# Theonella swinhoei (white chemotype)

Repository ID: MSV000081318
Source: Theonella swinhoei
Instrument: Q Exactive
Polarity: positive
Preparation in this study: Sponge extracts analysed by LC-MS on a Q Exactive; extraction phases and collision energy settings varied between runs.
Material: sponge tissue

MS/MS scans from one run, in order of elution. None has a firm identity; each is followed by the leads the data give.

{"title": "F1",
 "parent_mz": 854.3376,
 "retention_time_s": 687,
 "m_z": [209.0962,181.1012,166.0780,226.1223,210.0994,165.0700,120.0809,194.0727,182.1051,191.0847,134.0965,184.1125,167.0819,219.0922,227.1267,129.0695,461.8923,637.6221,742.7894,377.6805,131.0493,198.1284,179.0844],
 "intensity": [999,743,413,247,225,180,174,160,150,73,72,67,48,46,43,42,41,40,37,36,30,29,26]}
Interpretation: By mass alone: 134.0965 C9H12N+, 120.0809 C8H10N+.

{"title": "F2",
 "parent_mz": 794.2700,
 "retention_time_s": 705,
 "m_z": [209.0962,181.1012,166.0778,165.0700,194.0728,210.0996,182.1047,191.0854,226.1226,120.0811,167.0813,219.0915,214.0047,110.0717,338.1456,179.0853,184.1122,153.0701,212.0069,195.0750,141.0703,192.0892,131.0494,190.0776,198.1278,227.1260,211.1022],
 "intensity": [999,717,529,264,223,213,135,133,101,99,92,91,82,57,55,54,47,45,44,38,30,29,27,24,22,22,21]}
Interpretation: By mass alone: 120.0811 C8H10N+, 110.0717 C5H8N3+.

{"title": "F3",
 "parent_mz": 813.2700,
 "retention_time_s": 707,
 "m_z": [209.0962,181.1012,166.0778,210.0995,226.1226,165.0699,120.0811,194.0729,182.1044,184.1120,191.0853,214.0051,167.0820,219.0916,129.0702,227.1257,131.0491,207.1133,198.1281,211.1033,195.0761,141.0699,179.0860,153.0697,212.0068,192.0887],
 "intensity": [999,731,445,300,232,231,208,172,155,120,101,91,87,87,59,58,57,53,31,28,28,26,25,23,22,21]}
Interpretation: By mass alone: 129.0702 C10H9+, 120.0811 C8H10N+.

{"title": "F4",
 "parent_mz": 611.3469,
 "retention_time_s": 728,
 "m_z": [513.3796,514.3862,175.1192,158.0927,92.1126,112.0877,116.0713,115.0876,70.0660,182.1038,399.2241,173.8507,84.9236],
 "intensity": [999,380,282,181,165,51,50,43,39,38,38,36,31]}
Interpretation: By mass alone: 158.0927 C6H12N3O2+, 116.0713 C5H10NO2+.

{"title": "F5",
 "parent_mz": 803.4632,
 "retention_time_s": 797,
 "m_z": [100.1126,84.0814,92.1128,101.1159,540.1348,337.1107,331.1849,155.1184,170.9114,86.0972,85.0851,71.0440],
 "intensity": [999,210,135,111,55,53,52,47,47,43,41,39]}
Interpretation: By mass alone: 100.1126 C6H14N+, 84.0814 C5H10N+.

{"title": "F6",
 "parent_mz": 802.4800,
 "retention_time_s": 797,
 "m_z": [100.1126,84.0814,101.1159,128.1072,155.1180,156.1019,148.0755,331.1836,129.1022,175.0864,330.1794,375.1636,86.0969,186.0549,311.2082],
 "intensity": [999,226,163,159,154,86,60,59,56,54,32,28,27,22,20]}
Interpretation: By mass alone: 100.1126 C6H14N+, 84.0814 C5H10N+.

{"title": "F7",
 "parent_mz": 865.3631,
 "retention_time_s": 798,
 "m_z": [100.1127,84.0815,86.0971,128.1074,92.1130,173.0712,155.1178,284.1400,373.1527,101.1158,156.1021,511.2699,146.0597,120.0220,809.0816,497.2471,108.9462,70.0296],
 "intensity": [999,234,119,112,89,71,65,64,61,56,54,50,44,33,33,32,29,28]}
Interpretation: By mass alone: 128.1074 C7H14NO+, 100.1127 C6H14N+, 86.0971 C5H12N+, 84.0815 C5H10N+.

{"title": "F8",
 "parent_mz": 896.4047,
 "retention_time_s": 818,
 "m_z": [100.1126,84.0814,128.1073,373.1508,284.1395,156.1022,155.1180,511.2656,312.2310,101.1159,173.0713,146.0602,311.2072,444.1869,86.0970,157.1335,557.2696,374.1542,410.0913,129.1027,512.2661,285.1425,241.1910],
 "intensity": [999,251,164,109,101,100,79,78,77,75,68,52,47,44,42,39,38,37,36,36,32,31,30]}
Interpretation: By mass alone: 128.1073 C7H14NO+, 100.1126 C6H14N+, 84.0814 C5H10N+.

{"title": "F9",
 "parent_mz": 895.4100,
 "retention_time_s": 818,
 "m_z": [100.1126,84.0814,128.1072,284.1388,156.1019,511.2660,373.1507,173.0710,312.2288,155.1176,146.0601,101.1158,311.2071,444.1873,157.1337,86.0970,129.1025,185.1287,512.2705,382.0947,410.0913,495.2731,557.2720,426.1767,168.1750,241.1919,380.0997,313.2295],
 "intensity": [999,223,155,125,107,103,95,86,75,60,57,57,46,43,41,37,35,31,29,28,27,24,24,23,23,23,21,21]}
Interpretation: By mass alone: 100.1126 C6H14N+, 84.0814 C5H10N+.

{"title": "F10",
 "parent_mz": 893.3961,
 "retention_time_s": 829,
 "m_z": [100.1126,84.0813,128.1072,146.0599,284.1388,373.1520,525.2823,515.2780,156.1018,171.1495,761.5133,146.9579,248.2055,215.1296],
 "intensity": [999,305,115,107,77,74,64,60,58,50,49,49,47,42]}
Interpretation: By mass alone: 100.1126 C6H14N+, 84.0813 C5H10N+.

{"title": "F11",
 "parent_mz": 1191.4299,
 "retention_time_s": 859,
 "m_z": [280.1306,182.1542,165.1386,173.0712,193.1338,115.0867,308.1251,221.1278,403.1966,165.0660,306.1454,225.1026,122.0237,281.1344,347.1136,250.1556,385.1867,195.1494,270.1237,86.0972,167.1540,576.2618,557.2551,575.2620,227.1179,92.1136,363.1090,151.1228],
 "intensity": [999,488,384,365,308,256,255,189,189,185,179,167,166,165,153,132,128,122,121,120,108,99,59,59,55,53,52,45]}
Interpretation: By mass alone: 165.1386 C10H17N2+, 115.0867 C5H11N2O+, 86.0972 C5H12N+.

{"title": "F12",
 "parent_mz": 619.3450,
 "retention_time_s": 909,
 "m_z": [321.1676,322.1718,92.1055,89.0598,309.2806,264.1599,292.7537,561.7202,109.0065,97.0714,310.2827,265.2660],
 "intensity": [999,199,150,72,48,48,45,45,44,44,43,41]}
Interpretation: Best ion formula, uncertain: C32H52NaO10+.
Peak formulas, by exact mass: 89.0598 C4H9O2+; 309.2806 C20H37O2+; 321.1676 C16H26NaO5+

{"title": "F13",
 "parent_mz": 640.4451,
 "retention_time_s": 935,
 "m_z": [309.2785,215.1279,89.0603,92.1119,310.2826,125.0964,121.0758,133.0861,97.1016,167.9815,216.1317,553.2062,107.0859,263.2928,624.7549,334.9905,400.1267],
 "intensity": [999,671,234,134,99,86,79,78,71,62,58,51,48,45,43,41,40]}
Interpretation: By mass alone: 125.0964 C8H13O+, 97.1016 C7H13+, 89.0603 C4H9O2+.

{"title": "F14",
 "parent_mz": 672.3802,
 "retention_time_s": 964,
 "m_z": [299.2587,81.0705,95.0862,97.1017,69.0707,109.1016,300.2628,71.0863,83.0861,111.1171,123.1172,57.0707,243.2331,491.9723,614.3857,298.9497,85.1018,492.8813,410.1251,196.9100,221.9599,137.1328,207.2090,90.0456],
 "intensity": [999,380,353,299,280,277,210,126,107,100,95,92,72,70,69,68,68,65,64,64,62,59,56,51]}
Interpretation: Candidate ion formulas, none certain: C30H58NO15+ (score 0.67, explains 75%). If right, neutral C30H54O15, [M+NH4]+. If C30H58NO15+: fragment formulas: 299.2587 C18H35O3+, 243.2331 C15H31O2+, 137.1328 C10H17+, 123.1172 C9H15+, 111.1171 C8H15+, 109.1016 C8H13+, 97.1017 C7H13+, 95.0862 C7H11+, 85.1018 C6H13+, 83.0861 C6H11+, 81.0705 C6H9+, 71.0863 C5H11+, 69.0707 C5H9+, 57.0707 C4H9+.

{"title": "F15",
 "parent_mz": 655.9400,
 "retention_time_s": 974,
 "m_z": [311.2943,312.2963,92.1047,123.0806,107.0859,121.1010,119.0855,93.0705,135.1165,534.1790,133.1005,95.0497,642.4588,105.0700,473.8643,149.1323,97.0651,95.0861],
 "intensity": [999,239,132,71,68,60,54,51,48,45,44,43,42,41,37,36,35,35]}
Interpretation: By mass alone: 121.1010 C9H13+, 119.0855 C9H11+, 107.0859 C8H11+, 93.0705 C7H9+.
